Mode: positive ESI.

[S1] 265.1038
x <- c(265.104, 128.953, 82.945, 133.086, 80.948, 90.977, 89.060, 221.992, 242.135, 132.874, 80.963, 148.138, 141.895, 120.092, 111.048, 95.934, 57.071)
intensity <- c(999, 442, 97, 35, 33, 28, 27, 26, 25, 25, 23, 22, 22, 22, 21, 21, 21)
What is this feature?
Reads as inorganic or metal-containing ion. Observed at 256 s.

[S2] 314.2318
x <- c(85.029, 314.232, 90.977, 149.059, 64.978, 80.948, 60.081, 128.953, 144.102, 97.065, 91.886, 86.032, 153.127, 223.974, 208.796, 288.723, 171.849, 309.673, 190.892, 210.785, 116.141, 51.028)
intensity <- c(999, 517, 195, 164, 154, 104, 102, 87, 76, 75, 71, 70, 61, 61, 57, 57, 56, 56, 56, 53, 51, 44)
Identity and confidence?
The ion is C17H32NO4+. A better scan would help confirm this. Observed at 230 s.
Peak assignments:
  60.081 C3H10N+
  85.029 C4H5O2+
  97.065 C6H9O+
  144.102 C7H14NO2+
  149.059 C9H9O2+
  153.127 C10H17O+
  314.232 C17H32NO4+ (precursor)

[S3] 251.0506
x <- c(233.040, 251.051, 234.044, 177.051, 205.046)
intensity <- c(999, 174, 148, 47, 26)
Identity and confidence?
C13H9F2O3+; most likely C13H8F2O3 as [M+H]+. No structure assigned. Class: Benzene and substituted derivatives. Observed at 207 s.
Peak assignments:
  177.051 C11H7F2+ loss of C2H2O3
  233.040 C13H7F2O2+ loss of H2O
  251.051 C13H9F2O3+ (precursor)
Structure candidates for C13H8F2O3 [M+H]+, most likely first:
  diflunisal, O=C(O)c1cc(-c2ccc(F)cc2F)ccc1O (38%)
  none of these (62%)

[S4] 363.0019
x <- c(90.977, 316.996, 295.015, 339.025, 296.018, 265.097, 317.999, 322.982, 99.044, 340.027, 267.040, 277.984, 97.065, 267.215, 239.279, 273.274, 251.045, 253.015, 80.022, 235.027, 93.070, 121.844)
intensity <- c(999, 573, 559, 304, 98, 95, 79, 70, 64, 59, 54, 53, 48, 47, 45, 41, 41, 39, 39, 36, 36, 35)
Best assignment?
Precursor loses CH2O2 to 316.996. Fragments with one fitting formula: 99.044 C5H7O2+. Observed at 274 s.

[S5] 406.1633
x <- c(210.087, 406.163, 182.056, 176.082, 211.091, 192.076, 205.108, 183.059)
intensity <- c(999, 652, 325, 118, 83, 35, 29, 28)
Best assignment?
Best ion formula, uncertain: C19H25ClN5O3+. Observed at 165 s.
Peak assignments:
  176.082 C9H10N3O+
  182.056 C7H8N3O3+
  210.087 C9H12N3O3+
  406.163 C19H25ClN5O3+ (precursor)

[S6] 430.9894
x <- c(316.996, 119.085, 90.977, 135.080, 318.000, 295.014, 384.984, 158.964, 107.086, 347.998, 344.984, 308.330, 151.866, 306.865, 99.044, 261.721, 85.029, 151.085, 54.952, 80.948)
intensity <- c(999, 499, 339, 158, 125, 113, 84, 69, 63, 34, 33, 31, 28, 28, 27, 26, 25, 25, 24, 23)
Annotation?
Fragments with one fitting formula: 135.080 C9H11O+, 119.085 C9H11+, 107.086 C8H11+. Ranked ion formulas (unconfirmed): C9H12N4O12PS+, score 0.15. Observed at 275 s.

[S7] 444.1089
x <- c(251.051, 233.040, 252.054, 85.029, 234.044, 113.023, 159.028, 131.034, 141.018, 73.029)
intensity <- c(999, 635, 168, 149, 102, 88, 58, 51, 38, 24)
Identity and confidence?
Best ion formula, uncertain: C19H20F2NO9+. Observed at 207 s.
Peak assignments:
  85.029 C4H5O2+
  113.023 C5H5O3+
  131.034 C5H7O4+
  159.028 C6H7O5+
Structure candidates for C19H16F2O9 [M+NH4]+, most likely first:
  O=C(O)c1cc(-c2ccc(F)cc2F)ccc1OC1OC(C(=O)O)C(O)C(O)C1O (24%)
  O=C(OC1OC(C(=O)O)C(O)C(O)C1O)c1cc(-c2ccc(F)cc2F)ccc1O (7%)
  none of these (69%)

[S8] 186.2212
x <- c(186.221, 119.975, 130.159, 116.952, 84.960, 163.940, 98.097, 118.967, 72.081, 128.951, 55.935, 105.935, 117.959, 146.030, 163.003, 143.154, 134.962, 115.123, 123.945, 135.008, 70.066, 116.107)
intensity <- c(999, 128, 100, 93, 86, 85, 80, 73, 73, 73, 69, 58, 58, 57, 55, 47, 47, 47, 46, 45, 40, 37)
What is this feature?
Best ion formula, uncertain: C12H28N+. Observed at 191 s.

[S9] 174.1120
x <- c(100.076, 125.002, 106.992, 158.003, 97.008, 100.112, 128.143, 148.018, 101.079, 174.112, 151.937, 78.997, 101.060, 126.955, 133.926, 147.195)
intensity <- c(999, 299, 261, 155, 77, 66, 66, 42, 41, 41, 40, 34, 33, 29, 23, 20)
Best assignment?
C8H16NO3+; most likely C8H15NO3 as [M+H]+. No structure assigned. Observed at 55 s.
Peak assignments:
  100.076 C5H10NO+ loss of C3H6O2
  100.112 C6H14N+ loss of C2H2O3
  174.112 C8H16NO3+ (precursor)

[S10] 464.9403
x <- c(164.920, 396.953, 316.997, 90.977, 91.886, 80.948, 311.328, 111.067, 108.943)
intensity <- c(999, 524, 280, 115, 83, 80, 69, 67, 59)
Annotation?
Reads as inorganic or metal-containing ion. Observed at 213 s.

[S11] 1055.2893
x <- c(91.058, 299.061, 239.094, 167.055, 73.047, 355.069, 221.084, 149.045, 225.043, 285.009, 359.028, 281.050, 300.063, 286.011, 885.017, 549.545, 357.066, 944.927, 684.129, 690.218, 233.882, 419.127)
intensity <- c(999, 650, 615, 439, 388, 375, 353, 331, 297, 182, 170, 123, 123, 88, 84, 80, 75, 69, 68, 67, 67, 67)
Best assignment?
Fragments with one fitting formula: 149.045 C5H9O5+. Observed at 483 s.

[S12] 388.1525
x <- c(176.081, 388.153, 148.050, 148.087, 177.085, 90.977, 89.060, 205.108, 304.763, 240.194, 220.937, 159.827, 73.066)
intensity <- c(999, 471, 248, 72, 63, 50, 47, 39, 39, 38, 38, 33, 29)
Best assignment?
Tentatively 4'-hydroxytrazodone, O=c1n(CCCN2CCN(c3ccc(O)c(Cl)c3)CC2)nc2ccccn12 (C19H22ClN5O2, [M+H]+). Class: Diazinanes. Observed at 155 s.
Peak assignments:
  148.050 C7H6N3O+
  148.087 C8H10N3+
  176.081 C9H10N3O+
  388.153 C19H23ClN5O2+ (precursor)
Structure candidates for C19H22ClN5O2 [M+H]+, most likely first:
  4'-hydroxytrazodone, O=c1n(CCCN2CCN(c3ccc(O)c(Cl)c3)CC2)nc2ccccn12 (62%)
  O=c1n(CCC[N+]2([O-])CCN(c3cccc(Cl)c3)CC2)nc2ccccn12 (4%)
  none of these (34%)

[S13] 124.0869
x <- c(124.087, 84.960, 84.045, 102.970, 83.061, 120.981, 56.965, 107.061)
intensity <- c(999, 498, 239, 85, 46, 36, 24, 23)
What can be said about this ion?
Best ion formula, uncertain: C6H10N3+. This spectrum alone may not be enough to confirm it. Observed at 224 s.

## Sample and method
Organism: Homo sapiens
Acquired on: Q Exactive
Study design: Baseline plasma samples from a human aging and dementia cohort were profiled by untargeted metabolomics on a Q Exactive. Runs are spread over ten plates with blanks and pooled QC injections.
Material: blood plasma
Data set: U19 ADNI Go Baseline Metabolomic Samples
Keywords: plasma
